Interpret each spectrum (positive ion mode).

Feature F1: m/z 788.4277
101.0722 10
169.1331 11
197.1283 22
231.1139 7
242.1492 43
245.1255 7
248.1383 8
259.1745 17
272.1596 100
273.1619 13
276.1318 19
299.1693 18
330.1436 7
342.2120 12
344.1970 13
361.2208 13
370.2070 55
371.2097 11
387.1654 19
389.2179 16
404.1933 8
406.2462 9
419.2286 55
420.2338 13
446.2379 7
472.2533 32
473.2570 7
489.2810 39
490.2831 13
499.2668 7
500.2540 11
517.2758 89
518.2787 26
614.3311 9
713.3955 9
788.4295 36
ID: Best ion formula, uncertain: C37H58N9O10+. Estimated probability 0.53. It comes off at 3.9 min.
Peaks: m/z 788.4295 C37H58N9O10+ precursor; m/z 713.3955 C35H53N8O8+ (loss of C2H5NO2); m/z 406.2462 C21H28N9+; m/z 361.2208 C18H33O7+; m/z 344.1970 C19H26N3O3+; m/z 330.1436 C17H20N3O4+; m/z 299.1693 C12H27O8+; m/z 276.1318 C10H14N9O+; m/z 272.1596 C12H22N3O4+; m/z 248.1383 C13H18N3O2+; m/z 245.1255 C10H13N8+; m/z 242.1492 C11H20N3O3+; m/z 197.1283 C10H17N2O2+; m/z 169.1331 C9H17N2O+

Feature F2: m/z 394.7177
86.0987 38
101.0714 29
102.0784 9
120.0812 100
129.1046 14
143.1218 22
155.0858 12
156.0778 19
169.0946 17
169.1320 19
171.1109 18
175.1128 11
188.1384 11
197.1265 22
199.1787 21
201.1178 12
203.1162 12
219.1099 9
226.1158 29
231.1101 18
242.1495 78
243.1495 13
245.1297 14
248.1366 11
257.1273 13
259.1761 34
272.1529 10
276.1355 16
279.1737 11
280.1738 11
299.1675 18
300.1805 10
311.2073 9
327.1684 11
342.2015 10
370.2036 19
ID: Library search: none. No confident formula. Small ions: 155.0858 C12H11+, 120.0812 C8H10N+, 101.0714 C4H9N2O+. Possible markers: 120.0812 (phenylalanine immonium). It comes off at 3.9 min.

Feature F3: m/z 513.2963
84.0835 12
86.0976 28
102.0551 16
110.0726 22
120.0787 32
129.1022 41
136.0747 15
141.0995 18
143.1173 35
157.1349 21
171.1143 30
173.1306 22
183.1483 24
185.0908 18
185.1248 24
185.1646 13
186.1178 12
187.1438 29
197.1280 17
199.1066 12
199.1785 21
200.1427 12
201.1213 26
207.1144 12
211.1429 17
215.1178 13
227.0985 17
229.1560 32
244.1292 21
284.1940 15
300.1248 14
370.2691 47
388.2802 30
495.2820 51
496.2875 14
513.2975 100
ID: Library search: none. No confident formula. Small ions: 129.1022 C6H13N2O+, 102.0551 C4H8NO2+. It comes off at 3.9 min.

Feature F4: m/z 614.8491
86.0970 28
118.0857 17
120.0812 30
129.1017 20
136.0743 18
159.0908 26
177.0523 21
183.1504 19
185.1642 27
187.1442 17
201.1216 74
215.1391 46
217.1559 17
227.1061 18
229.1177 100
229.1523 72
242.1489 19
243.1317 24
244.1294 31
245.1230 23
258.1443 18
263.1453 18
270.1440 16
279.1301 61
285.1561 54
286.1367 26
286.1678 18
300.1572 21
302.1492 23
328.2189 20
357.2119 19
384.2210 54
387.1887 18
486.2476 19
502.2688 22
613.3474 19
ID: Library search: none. No confident formula. Small ions: 120.0812 C8H10N+, 118.0857 C5H12NO2+. Possible markers: 120.0812 (phenylalanine immonium). It comes off at 3.8 min.

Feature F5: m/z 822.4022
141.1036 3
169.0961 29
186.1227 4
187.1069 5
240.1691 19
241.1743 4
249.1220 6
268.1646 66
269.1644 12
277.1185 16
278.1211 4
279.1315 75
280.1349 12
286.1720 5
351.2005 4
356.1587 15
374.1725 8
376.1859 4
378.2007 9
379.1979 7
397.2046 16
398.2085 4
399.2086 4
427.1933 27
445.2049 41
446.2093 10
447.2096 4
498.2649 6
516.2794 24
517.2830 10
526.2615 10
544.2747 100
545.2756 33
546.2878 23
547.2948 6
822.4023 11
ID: Likely formula C41H55N7O11 ([M+H]+, ion C41H56N7O11+). Estimated probability 0.86. It comes off at 3.9 min.
Peaks: m/z 822.4023 C41H56N7O11+ precursor; m/z 546.2878 C22H40N7O9+; m/z 526.2615 C22H36N7O8+; m/z 397.2046 C13H29N6O8+; m/z 379.1979 C18H27N4O5+; m/z 376.1859 C19H26N3O5+; m/z 374.1725 C20H20N7O+; m/z 351.2005 C16H31O8+; m/z 286.1720 C8H24N5O6+; m/z 269.1644 C17H21N2O+; m/z 268.1646 C13H22N3O3+; m/z 240.1691 C10H20N6O+•; m/z 187.1069 C8H15N2O3+; m/z 169.0961 C8H13N2O2+

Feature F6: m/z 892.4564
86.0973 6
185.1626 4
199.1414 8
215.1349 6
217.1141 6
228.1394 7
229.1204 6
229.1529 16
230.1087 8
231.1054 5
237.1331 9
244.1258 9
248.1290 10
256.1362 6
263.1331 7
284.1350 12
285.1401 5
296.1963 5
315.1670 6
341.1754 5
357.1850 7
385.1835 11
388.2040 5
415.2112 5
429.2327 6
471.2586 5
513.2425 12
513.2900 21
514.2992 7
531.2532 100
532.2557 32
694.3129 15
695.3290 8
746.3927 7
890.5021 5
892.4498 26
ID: Best ion formula, uncertain: C44H62N9O11+. This scan alone may not settle the call. Estimated probability 0.68. It comes off at 3.8 min.
Peaks: m/z 892.4498 C44H62N9O11+ precursor; m/z 695.3290 C36H47N4O10+; m/z 385.1835 C15H25N6O6+; m/z 296.1963 C15H26N3O3+; m/z 284.1350 C11H18N5O4+; m/z 237.1331 C10H21O6+
Ranked candidates for C44H61N9O11 [M+H]+: CC(C)C(N)C(=O)NC(C(=O)NC(Cc1ccc(O)cc1)C(=O)N1CCCC1C(=O)NC(Cc1c[nH]c2ccccc12)C(=O)NC(C(=O)NC(CCC(N)=O)C(=O)O)C(C)O)C(C)C: 0.47; not listed: 0.53

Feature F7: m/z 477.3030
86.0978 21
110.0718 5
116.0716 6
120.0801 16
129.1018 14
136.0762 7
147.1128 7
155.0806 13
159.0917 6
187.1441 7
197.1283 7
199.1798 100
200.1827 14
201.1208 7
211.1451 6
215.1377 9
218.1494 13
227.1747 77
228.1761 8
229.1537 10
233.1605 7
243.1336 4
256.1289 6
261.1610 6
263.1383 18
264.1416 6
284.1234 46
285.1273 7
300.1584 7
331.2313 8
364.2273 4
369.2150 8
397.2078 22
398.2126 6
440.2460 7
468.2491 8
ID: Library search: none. No confident formula. Small ions: 159.0917 C10H11N2+, 147.1128 C6H15N2O2+, 136.0762 C8H10NO+, 129.1018 C6H13N2O+, 120.0801 C8H10N+. Possible markers: 120.0801 (phenylalanine immonium). It comes off at 3.8 min.

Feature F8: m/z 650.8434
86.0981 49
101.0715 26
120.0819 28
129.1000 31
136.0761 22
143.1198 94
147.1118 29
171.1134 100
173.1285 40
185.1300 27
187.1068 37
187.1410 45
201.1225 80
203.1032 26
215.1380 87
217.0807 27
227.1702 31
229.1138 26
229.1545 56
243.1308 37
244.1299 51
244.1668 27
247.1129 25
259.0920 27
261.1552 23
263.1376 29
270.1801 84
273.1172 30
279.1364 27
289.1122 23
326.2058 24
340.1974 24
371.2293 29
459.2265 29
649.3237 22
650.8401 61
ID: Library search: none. No confident formula. Small ions: 173.1285 C8H17N2O2+, 136.0761 C8H10NO+. Possible markers: 136.0761 (tyrosine immonium). It comes off at 3.7 min.

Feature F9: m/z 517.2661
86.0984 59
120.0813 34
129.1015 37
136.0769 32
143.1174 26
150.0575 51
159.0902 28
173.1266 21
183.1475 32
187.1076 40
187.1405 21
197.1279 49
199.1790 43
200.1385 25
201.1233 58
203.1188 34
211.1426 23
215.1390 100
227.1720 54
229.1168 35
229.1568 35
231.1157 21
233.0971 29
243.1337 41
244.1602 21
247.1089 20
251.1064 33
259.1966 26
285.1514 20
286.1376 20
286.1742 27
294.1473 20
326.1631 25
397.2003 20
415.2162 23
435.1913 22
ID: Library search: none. No confident formula. Small ions: 143.1174 C7H15N2O+. It comes off at 3.7 min.

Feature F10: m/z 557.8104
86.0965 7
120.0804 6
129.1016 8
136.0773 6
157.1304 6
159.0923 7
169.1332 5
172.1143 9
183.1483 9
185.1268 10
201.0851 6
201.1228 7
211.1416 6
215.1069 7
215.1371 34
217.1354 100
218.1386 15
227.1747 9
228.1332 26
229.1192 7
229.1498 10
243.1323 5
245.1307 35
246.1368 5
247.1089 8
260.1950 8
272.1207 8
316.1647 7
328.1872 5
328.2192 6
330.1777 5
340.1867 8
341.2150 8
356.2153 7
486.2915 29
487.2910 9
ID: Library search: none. No confident formula. Small ions: 169.1332 C9H17N2O+, 120.0804 C8H10N+, 86.0965 C5H12N+. It comes off at 3.7 min.

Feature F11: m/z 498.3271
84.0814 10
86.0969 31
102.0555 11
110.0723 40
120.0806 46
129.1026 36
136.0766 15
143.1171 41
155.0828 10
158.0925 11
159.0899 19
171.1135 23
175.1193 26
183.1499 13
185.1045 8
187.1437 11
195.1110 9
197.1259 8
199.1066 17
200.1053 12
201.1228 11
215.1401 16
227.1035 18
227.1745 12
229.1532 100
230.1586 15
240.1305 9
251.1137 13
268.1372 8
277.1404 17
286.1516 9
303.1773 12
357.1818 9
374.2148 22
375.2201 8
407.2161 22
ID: Best ion formula, uncertain: C24H44N5O6+. This scan alone may not settle the call. Estimated probability 0.77. It comes off at 3.8 min.
Peaks: m/z 374.2148 C16H30N4O6+•; m/z 251.1137 C11H15N4O3+; m/z 240.1305 C6H18N5O5+; m/z 227.1745 C12H23N2O2+; m/z 201.1228 C9H17N2O3+; m/z 200.1053 C11H12N4+•; m/z 187.1437 C9H19N2O2+; m/z 183.1499 C10H19N2O+; m/z 175.1193 C6H15N4O2+; m/z 171.1135 C8H15N2O2+; m/z 158.0925 C6H12N3O2+; m/z 143.1171 C7H15N2O+; m/z 129.1026 C6H13N2O+; m/z 120.0806 C8H10N+; m/z 102.0555 C4H8NO2+; m/z 86.0969 C5H12N+; m/z 84.0814 C5H10N+

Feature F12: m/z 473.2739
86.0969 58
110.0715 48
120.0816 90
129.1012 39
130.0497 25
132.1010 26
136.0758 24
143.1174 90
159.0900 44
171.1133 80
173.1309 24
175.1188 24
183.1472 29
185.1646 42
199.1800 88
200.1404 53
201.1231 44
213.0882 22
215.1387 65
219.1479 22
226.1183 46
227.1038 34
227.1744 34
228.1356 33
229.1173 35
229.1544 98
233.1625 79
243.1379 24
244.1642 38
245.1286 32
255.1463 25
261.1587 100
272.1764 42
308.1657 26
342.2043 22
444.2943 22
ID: Best ion formula, uncertain: C25H37N4O5+. Estimated probability 0.52. It comes off at 3.7 min.
Peaks: m/z 342.2043 C19H26N4O2+•; m/z 261.1587 C15H21N2O2+; m/z 255.1463 C13H21NO4+•; m/z 245.1286 C14H17N2O2+; m/z 243.1379 C16H19O2+; m/z 229.1544 C11H21N2O3+; m/z 229.1173 C10H17N2O4+; m/z 227.1744 C12H23N2O2+; m/z 226.1183 C10H16N3O3+; m/z 215.1387 C10H19N2O3+; m/z 201.1231 C9H17N2O3+; m/z 199.1800 C11H23N2O+; m/z 185.1646 C10H21N2O+; m/z 175.1188 C6H15N4O2+; m/z 171.1133 C8H15N2O2+; m/z 143.1174 C7H15N2O+; m/z 136.0758 C8H10NO+; m/z 132.1010 C6H14NO2+; m/z 130.0497 C5H8NO3+; m/z 129.1012 C6H13N2O+; m/z 120.0816 C8H10N+; m/z 110.0715 C5H8N3+; m/z 86.0969 C5H12N+

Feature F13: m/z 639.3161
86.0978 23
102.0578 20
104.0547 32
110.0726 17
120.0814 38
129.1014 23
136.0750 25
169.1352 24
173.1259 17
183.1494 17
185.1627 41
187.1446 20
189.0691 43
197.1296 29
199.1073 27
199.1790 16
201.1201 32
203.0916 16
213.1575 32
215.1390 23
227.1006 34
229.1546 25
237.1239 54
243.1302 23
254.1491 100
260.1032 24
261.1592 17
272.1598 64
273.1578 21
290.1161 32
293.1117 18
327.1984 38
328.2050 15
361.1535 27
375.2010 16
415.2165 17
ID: Likely formula C29H46N6O8S ([M+H]+, ion C29H47N6O8S+). This scan alone may not settle the call. Estimated probability 0.77. It comes off at 3.8 min.
Peaks: m/z 415.2165 C22H31N4O2S+; m/z 361.1535 C14H25N4O5S+; m/z 293.1117 C12H15N5O4+•; m/z 272.1598 C12H22N3O4+; m/z 261.1592 C15H21N2O2+; m/z 260.1032 C13H14N3O3+; m/z 254.1491 C12H20N3O3+; m/z 243.1302 C6H19N4O6+; m/z 237.1239 C12H17N2O3+; m/z 229.1546 C11H21N2O3+; m/z 215.1390 C10H19N2O3+; m/z 199.1073 C9H15N2O3+; m/z 187.1446 C9H19N2O2+; m/z 183.1494 C10H19N2O+; m/z 136.0750 C8H10NO+; m/z 129.1014 C6H13N2O+; m/z 120.0814 C8H10N+

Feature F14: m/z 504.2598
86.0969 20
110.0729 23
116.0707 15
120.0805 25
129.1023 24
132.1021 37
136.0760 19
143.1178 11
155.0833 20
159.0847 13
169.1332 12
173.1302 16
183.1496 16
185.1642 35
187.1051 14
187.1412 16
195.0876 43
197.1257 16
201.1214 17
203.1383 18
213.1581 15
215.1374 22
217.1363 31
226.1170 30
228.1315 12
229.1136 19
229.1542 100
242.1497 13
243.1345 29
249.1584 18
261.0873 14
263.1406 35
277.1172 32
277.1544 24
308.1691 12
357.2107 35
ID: Best ion formula, uncertain: C24H42NO8S+. This spectrum alone may not be enough to confirm it. Much of the strong signal is not assigned to this ion. It comes off at 3.7 min.

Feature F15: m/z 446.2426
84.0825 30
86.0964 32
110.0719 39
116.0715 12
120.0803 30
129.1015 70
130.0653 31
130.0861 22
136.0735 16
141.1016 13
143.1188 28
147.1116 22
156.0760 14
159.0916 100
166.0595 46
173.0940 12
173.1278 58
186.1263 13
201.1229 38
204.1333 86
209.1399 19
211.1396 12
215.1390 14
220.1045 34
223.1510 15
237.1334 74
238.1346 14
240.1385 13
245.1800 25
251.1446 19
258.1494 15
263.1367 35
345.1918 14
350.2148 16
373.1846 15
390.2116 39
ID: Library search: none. No confident formula. Small ions: 159.0916 C10H11N2+, 156.0760 C6H10N3O2+, 130.0861 C6H12NO2+, 130.0653 C9H8N+, 120.0803 C8H10N+, 86.0964 C5H12N+. Possible markers: 159.0916 (tryptophan immonium), 130.0653 (indole methylene), 120.0803 (phenylalanine immonium). It comes off at 3.9 min.

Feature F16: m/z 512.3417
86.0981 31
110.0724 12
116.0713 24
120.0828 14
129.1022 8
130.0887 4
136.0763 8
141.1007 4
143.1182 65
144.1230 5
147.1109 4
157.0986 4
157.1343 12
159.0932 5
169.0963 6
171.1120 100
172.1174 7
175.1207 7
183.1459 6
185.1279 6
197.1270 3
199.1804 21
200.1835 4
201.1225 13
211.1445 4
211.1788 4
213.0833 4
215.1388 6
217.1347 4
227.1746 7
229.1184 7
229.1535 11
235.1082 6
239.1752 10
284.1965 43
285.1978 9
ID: Likely formula C25H45N5O6 ([M+H]+, ion C25H46N5O6+). Estimated probability 0.87. It comes off at 3.8 min.
Peaks: m/z 284.1965 C14H26N3O3+; m/z 239.1752 C13H23N2O2+; m/z 235.1082 C12H15N2O3+; m/z 229.1535 C11H21N2O3+; m/z 229.1184 C10H17N2O4+; m/z 227.1746 C12H23N2O2+; m/z 215.1388 C10H19N2O3+; m/z 211.1445 C11H19N2O2+; m/z 201.1225 C9H17N2O3+; m/z 199.1804 C11H23N2O+; m/z 185.1279 C9H17N2O2+; m/z 171.1120 C8H15N2O2+; m/z 169.0963 C8H13N2O2+; m/z 157.1343 C8H17N2O+; m/z 143.1182 C7H15N2O+; m/z 136.0763 C8H10NO+; m/z 129.1022 C6H13N2O+; m/z 116.0713 C5H10NO2+

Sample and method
Species: Mus musculus
Mass spectrometer: maXis 4G
Study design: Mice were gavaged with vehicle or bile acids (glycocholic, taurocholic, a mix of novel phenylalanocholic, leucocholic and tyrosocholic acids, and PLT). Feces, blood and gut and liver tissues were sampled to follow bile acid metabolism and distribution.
Treatment: glycocholic acid gavage
Material: duodenum
Extract: methanol-water (7:3)
Dataset: Bile acids gavage experiment
MassIVE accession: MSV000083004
